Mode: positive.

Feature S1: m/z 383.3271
69.0703=47.64% C5H9+ | 72.0810=46.19% C4H10N+ | 81.0701=58.95% C6H9+ | 82.9220=25.55% | 93.0697=30.53% C7H9+ | 95.0856=62.56% C7H11+ | 105.0698=44.21% C8H9+ | 107.0854=65.06% C8H11+ | 109.1015=53.03% C8H13+ | 121.1009=32.66% C9H13+ | 149.1321=31.03% C11H17+ | 159.1170=33.53% C12H15+ | 161.1328=31.23% C12H17+ | 173.1326=34.86% C13H17+ | 185.8557=29.00% | 258.2175=29.70% | 321.2755=40.18% | 348.2896=41.38% C22H38NO2+ | 365.3192=54.09% | 383.3281=100.00% C22H43N2O3+ (precursor)
Annotation: Tentative composition C22H43N2O3+. This scan alone may not settle the call. Retention 279 s.

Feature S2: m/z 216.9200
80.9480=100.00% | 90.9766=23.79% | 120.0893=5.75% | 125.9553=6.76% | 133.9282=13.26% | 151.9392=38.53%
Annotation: Likely inorganic or metal-containing ion. Retention 499 s.

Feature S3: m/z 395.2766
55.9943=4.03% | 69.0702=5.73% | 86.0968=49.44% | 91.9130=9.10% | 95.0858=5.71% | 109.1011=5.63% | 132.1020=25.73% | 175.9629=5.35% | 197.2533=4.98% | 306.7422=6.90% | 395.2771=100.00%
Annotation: Small ions: 132.1020 C6H14NO2+, 109.1011 C8H13+, 95.0858 C7H11+, 86.0968 C5H12N+, 69.0702 C5H9+. Often a marker: 86.0968 (leucine or isoleucine immonium); isomers are possible. No confident formula. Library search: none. Retention 422 s.

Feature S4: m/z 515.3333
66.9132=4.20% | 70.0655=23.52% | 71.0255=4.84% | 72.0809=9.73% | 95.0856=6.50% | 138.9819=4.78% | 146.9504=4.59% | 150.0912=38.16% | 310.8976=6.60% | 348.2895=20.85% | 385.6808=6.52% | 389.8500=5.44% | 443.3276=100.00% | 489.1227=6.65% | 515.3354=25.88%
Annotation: Small ions: 150.0912 C9H12NO+, 95.0856 C7H11+, 72.0809 C4H10N+, 70.0655 C4H8N+. Often a marker: 70.0655 (proline immonium); isomers are possible. No confident formula. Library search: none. Retention 274 s.

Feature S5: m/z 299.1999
67.0547=4.40% C5H7+ | 81.0703=7.53% C6H9+ | 91.9102=6.36% | 95.0856=5.58% C7H11+ | 107.0858=7.35% C8H11+ | 119.0855=7.09% C9H11+ | 143.0848=6.11% C11H11+ | 145.1014=9.05% C11H13+ | 149.1150=4.61% | 157.1008=8.51% C12H13+ | 161.0952=6.12% C11H13O+ | 171.1169=11.01% C13H15+ | 179.0338=32.89% | 183.1167=6.16% C14H15+ | 185.1323=5.61% C14H17+ | 197.1314=10.79% | 211.1481=5.77% C16H19+ | 239.1802=6.17% C18H23+ | 253.1940=11.29% | 263.1792=11.05% C20H23+ | 281.1907=12.05% C20H25O+ | 299.2003=100.00% C20H27O2+ (precursor)
Annotation: Composition C20H27O2+; not identified further. Retention 282 s.

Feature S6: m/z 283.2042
50.9864=2.43% | 81.0700=4.29% C6H9+ | 85.0870=2.90% | 91.9133=5.18% | 94.8732=2.57% | 95.0854=4.97% C7H11+ | 107.0857=3.18% C8H11+ | 109.1007=3.88% C8H13+ | 121.1014=4.17% C9H13+ | 157.1018=4.09% C12H13+ | 169.1007=4.12% C13H13+ | 171.1171=6.91% C13H15+ | 173.1323=5.45% C13H17+ | 183.1165=3.70% C14H15+ | 185.1327=4.10% C14H17+ | 195.1160=3.21% C15H15+ | 199.1471=4.25% | 209.1317=4.68% C16H17+ | 239.1793=5.39% C18H23+ | 265.1941=22.68% C20H25+ | 283.2055=100.00% C20H27O+ (precursor)
Annotation: Tentative composition C20H27O+. Retention 345 s.

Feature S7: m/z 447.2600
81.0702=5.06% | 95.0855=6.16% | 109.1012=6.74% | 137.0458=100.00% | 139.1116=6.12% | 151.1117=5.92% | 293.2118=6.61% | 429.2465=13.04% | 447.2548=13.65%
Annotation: Candidate ion formulas, none certain: C23H35N4O5+ (72% of fragment height). Top candidate: [M+H]+ of C23H34N4O5. If C23H35N4O5+: assigned ions: 293.2118 C18H29O3+, 151.1117 C10H15O+, 139.1116 C9H15O+, 137.0458 C5H5N4O+, 109.1012 C8H13+, 95.0855 C7H11+, 81.0702 C6H9+. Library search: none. Retention 287 s.

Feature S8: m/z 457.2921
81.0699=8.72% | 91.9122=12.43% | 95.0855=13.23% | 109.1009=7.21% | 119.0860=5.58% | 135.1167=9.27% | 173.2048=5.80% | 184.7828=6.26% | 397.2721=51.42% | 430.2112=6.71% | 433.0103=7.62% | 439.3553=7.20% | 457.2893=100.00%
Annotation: Precursor loses C2H4O2 to 397.2721. Small ions: 135.1167 C10H15+, 119.0860 C9H11+, 109.1009 C8H13+, 95.0855 C7H11+, 81.0699 C6H9+. Candidate ion formulas, none certain: C21H46O8P+ (57% of fragment height). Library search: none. Retention 398 s.

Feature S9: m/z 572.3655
60.9194=6.41% | 61.0670=5.21% | 72.0811=96.83% C4H10N+ | 86.0965=90.04% C5H12N+ | 185.1648=80.66% C10H21N2O+ | 186.1689=6.58% | 197.1280=6.72% C10H17N2O2+ | 201.1235=27.71% C9H17N2O3+ | 213.1594=100.00% C11H21N2O2+ | 229.1179=63.13% C10H17N2O4+ | 243.1336=31.74% C11H19N2O4+ | 286.7417=7.17% | 306.1809=6.77% C16H24N3O3+ | 470.6563=6.25%
Annotation: Tentative composition C27H50N5O8+. Retention 197 s.

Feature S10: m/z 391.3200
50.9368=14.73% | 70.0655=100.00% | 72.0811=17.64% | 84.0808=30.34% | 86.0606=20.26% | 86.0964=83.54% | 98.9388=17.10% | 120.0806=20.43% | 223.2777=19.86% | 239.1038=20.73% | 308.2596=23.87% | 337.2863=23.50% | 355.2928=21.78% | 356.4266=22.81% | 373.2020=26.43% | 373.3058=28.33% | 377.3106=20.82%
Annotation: Small ions: 120.0806 C8H10N+, 86.0964 C5H12N+, 86.0606 C4H8NO+, 84.0808 C5H10N+, 72.0811 C4H10N+, 70.0655 C4H8N+. Often a marker: 120.0806 (phenylalanine immonium), 86.0964 (leucine or isoleucine immonium), 84.0808 (lysine or pipecolate immonium); isomers are possible. No confident formula. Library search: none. Retention 207 s.

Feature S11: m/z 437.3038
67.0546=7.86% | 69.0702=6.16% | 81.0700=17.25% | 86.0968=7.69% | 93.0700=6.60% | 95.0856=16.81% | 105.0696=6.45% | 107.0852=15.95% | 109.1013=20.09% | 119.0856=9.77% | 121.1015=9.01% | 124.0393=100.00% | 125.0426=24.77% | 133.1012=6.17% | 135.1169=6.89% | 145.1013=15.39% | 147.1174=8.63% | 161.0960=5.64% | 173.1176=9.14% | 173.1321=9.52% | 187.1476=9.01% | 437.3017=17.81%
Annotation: Tentative composition C29H41O3+. Another ion of the same compound would help confirm this. Some main peaks are unassigned, so the spectrum may be mixed. Retention 244 s.

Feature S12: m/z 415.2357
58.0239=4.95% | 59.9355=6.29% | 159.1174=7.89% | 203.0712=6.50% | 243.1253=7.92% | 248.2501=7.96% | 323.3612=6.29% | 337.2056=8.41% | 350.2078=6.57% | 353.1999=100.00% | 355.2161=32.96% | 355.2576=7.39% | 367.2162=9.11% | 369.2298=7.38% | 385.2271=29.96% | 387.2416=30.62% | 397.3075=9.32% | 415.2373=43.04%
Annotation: Precursor loses CO to 387.2416, C2H4O2 to 355.2161. Small ions: 159.1174 C12H15+. No confident formula. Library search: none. Retention 360 s.

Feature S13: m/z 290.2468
55.0547=4.57% C4H7+ | 69.0703=11.29% C5H9+ | 79.0545=5.27% C6H7+ | 81.0701=17.77% C6H9+ | 86.0601=4.86% C4H8NO+ | 91.0540=8.58% C7H7+ | 93.0698=10.37% C7H9+ | 95.0491=4.73% C6H7O+ | 95.0854=11.07% C7H11+ | 105.0698=11.10% C8H9+ | 107.0854=14.27% C8H11+ | 109.1012=4.37% C8H13+ | 110.0599=8.91% C6H8NO+ | 112.0757=12.13% C6H10NO+ | 119.0854=8.96% C9H11+ | 121.1012=4.40% C9H13+ | 131.0857=8.91% C10H11+ | 133.1012=9.35% C10H13+ | 143.0852=8.26% C11H11+ | 147.1167=5.17% C11H15+ | 166.0862=12.79% | 290.2468=100.00% C19H32NO+ (precursor)
Annotation: Tentative composition C19H32NO+. Retention 234 s.

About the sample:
Organism: Mus musculus
Acquired on: Q Exactive
Time: day -1
Method: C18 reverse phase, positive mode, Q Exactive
Setting: normal light:dark cycle
Material: feces
Latitude and longitude as deposited: 40.10 N, 107.25 W
Treatment: vehicle (borate-buffered saline)
Strain: C57BL/6N
Social defeat: SHC
Dataset: ONR Primary - Stool
